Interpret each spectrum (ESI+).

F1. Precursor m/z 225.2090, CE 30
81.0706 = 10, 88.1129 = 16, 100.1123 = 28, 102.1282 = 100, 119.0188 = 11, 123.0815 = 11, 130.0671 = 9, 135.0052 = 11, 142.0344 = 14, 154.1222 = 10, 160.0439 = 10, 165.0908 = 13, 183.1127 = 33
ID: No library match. Formula: undetermined. Low-mass fragments fit 102.1282 C6H16N+, 100.1123 C6H14N+, 88.1129 C5H14N+. The spectrum may be mixed. RT = 267 s

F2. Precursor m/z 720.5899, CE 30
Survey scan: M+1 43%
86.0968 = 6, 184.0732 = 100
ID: Ion formula C40H83NO7P+; adduct and structure open. Likely class: Glycerophospholipids. RT = 185 s.
Fragment ions: 86.0968 C5H12N+; 184.0732 C5H15NO4P+

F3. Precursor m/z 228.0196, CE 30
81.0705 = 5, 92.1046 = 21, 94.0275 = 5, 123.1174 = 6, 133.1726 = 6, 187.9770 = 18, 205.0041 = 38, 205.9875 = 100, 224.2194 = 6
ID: Likely inorganic or metal-containing ion. The spectrum may be mixed. RT = 228 s

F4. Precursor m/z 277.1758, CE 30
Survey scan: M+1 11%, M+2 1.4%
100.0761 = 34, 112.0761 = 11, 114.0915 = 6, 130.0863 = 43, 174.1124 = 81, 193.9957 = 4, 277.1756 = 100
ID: Best ion formula, uncertain: C12H25N2O5+. RT = 290 s.
Fragment ions: 100.0761 C5H10NO+ loss of C7H15NO4; 112.0761 C6H10NO+ loss of C6H15NO4; 114.0915 C6H12NO+ loss of C6H13NO4; 130.0863 C6H12NO2+ loss of C6H13NO3; 174.1124 C8H16NO3+ loss of C4H9NO2; 277.1756 C12H25N2O5+ (precursor)

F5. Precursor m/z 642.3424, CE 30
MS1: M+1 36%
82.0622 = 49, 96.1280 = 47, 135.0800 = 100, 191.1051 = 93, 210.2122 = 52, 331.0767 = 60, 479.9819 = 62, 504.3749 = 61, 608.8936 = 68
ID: Tentatively CC(C)(c1ccc(OCC(O)COc2ccc(C(C)(C)c3ccc(OCC4CO4)cc3)cc2)cc1)c1ccc(OCC2CO2)cc1 (C39H44O7, [M+NH4]+). RT = 215 s

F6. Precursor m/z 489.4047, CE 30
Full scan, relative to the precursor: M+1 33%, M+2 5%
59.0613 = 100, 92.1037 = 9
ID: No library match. Ranked ion formulas (unconfirmed): C30H53N2O3+ (46% of fragment height). If right, neutral C30H52N2O3, [M+H]+. Low-mass fragments fit 59.0613 C2H7N2+. RT = 164 s

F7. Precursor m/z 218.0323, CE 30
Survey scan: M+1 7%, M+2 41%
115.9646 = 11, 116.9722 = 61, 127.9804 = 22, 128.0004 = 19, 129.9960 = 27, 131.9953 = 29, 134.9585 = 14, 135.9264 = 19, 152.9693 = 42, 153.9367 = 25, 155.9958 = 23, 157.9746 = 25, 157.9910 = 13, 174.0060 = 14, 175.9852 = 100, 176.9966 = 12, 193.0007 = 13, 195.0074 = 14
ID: Likely inorganic or metal-containing ion. RT = 287 s

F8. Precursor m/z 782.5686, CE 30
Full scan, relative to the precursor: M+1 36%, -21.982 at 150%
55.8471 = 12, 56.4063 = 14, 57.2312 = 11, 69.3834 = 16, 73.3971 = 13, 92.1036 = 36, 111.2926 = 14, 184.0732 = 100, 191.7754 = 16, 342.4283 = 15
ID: Ion formula C42H82NNaO8P+; adduct and structure open. Another ion of the same compound would help confirm this. Some main peaks are unassigned, so the spectrum may be mixed. RT = 246 s

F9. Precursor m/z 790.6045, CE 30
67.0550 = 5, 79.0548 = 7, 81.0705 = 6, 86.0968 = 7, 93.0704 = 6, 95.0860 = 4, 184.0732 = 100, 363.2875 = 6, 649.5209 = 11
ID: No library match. Formula: undetermined. Low-mass fragments fit 93.0704 C7H9+, 86.0968 C5H12N+, 81.0705 C6H9+, 79.0548 C6H7+. The spectrum may be mixed. RT = 176 s

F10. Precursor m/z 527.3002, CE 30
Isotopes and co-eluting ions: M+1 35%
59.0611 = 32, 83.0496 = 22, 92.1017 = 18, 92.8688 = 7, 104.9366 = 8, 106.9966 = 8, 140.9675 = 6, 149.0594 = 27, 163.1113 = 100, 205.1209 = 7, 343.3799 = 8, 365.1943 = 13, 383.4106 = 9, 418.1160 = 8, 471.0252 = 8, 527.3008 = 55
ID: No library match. Formula: undetermined. Low-mass fragments fit 83.0496 C5H7O+, 59.0611 C2H7N2+. RT = 160 s

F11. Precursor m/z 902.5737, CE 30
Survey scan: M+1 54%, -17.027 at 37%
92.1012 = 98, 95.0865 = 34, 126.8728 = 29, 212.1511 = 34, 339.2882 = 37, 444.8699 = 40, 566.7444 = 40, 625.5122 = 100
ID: Best ion formula, uncertain: C47H85NO13P+. This scan alone may not settle the call. Some main peaks are unassigned, so the spectrum may be mixed. RT = 162 s

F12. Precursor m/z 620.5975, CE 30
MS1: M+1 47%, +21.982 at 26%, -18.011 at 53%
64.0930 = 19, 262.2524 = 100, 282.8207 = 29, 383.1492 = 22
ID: Best ion formula, uncertain: C40H78NO3+. RT = 198 s

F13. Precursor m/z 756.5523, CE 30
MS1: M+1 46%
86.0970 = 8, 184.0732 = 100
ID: Likely formula C42H78NO8P ([M+H]+, ion C42H79NO8P+). Likely class: Glycerophospholipids. RT = 169 s.
Fragment ions: 86.0970 C5H12N+; 184.0732 C5H15NO4P+

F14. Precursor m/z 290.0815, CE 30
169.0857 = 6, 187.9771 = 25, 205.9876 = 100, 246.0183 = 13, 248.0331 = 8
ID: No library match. Formula: undetermined. RT = 283 s

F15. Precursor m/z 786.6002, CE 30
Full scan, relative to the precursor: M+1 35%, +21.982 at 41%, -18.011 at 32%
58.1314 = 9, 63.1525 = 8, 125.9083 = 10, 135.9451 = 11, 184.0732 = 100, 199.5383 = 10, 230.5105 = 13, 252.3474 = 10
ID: Ion formula C44H85NO8P+; adduct and structure open. Likely class: Glycerophospholipids. RT = 228 s.
Fragment ions: 184.0732 C5H15NO4P+

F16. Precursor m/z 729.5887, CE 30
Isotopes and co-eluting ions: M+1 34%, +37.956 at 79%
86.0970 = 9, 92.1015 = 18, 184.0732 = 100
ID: Likely the lipid SM 36:2;O2 (C41H81N2O6P, [M+H]+). RT = 177 s.
Fragment ions: 86.0970 C5H12N+; 184.0732 C5H15NO4P+

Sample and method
Organism or sample type: Homo sapiens
Mass spectrometer: Thermo Q Exactive Orbitrap
Study design: Human CD34+ derived erythroid cells were CRISPR edited to delete GLUT1 (SLC2A1) or given a non-targeting guide, then differentiated into reticulocytes. Metabolomics and lipidomics were run to find metabolic changes from GLUT1 absence.
Material: cultured CD34+-derived reticulocytes
Extract: MeOH:MeCN:H2O (5:3:2)
Method: lipidomics, positive mode
Data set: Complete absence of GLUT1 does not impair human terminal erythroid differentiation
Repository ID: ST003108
